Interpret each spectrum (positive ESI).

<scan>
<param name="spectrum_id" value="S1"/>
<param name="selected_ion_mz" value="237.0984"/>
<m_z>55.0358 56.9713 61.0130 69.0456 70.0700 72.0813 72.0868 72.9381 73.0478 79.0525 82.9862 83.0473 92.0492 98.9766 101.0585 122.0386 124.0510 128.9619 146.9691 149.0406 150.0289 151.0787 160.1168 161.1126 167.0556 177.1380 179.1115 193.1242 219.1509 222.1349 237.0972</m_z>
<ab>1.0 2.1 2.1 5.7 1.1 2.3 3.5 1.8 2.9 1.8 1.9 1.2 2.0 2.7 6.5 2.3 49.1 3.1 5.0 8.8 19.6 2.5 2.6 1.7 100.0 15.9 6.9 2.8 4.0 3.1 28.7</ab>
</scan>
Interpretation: C10H13N4O3+; most likely C10H12N4O3 as [M+H]+. No structure assigned. Estimated probability 0.79. Retention 2.7 min.
Fragment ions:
69.0456: C3H5N2+
124.0510: C5H6N3O+
167.0556: C6H7N4O2+ (loss of C4H6O)
237.0972: C10H13N4O3+ precursor

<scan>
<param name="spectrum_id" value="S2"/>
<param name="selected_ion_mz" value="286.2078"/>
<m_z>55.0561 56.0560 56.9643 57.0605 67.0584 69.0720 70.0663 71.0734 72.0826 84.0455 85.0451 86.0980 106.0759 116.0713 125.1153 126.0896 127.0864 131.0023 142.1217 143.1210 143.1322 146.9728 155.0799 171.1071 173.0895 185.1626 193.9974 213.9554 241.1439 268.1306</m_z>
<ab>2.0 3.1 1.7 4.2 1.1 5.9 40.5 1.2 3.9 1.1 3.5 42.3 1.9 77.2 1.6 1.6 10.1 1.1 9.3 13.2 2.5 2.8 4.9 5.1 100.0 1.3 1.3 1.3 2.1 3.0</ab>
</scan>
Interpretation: Small ions: 70.0663 C4H8N+. Formula: undetermined. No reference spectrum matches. Retention 2.7 min.

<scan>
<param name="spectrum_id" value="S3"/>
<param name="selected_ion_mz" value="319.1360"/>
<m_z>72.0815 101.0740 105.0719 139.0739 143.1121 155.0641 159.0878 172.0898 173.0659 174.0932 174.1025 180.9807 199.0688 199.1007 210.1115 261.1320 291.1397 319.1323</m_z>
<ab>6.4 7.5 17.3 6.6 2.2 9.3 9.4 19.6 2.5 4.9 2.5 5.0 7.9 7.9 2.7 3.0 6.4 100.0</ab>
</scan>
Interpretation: Precursor loses C6H12O6 to 139.0739. Small ions: 72.0815 C4H10N+. Formula: undetermined. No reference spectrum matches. Retention 2.7 min.

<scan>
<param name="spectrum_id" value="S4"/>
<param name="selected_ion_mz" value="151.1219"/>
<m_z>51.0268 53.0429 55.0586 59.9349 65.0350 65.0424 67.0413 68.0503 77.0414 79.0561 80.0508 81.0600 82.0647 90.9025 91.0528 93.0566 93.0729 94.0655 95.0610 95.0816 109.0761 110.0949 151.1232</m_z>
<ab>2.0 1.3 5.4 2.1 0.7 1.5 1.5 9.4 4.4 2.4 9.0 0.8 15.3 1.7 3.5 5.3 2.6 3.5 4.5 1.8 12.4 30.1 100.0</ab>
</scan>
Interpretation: Precursor loses C3H6 to 109.0761. Small ions: 109.0761 C6H9N2+, 95.0610 C5H7N2+, 94.0655 C6H8N+, 82.0647 C5H8N+, 68.0503 C4H6N+. Formula: undetermined. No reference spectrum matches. Retention 2.7 min.

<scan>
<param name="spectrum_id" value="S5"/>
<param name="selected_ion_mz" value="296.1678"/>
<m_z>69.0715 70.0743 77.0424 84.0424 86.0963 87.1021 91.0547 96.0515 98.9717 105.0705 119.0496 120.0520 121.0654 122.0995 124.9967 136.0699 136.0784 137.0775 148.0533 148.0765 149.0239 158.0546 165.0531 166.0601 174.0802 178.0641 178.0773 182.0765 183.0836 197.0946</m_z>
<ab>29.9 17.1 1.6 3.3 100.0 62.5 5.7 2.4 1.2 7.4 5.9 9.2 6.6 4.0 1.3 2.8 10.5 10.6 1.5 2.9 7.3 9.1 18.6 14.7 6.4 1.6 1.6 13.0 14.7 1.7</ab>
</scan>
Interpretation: Composition C15H23N2O4+; not identified further. What was isolated is the M+1 isotope of that ion. Retention 2.7 min.

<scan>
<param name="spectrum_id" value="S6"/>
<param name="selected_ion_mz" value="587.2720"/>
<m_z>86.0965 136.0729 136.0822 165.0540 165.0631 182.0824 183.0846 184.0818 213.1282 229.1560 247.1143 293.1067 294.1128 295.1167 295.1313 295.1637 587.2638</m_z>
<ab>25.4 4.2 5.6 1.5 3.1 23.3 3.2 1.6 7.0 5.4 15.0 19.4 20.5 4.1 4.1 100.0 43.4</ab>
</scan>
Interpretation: Small ions: 86.0965 C5H12N+. Candidate ion formulas, none certain: C32H40N2NaO7+, score 0.14. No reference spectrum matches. Retention 2.7 min.

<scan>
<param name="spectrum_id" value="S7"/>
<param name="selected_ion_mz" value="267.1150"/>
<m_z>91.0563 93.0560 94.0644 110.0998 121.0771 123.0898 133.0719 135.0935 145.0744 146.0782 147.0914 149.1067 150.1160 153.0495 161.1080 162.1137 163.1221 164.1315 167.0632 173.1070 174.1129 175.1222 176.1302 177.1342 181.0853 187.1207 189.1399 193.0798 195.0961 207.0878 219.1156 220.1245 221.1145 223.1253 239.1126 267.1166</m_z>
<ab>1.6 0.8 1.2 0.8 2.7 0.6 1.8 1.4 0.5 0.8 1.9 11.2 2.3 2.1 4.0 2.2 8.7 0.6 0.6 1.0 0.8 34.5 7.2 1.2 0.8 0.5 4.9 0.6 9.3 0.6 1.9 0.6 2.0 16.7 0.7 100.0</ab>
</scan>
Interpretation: Precursor loses CO2 to 223.1253. Small ions: 147.0914 C9H11N2+. Candidate ion formulas, none certain: C13H19N2O2S+, score 0.29. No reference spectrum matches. Retention 2.8 min.

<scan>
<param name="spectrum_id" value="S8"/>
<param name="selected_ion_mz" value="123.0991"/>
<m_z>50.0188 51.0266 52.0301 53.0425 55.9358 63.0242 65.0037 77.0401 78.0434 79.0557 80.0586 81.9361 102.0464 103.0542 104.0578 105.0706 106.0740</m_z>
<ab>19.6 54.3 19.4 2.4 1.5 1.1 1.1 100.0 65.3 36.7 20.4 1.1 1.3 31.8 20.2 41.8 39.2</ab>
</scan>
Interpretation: Ion formula probably C8H12N+. What was isolated is the M+1 isotope of that ion. Retention 2.8 min.

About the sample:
Source given for the study: vinegar
Acquired on: Agilent 5977B,  TripleTOF5600
Material: commercial vinegar
Data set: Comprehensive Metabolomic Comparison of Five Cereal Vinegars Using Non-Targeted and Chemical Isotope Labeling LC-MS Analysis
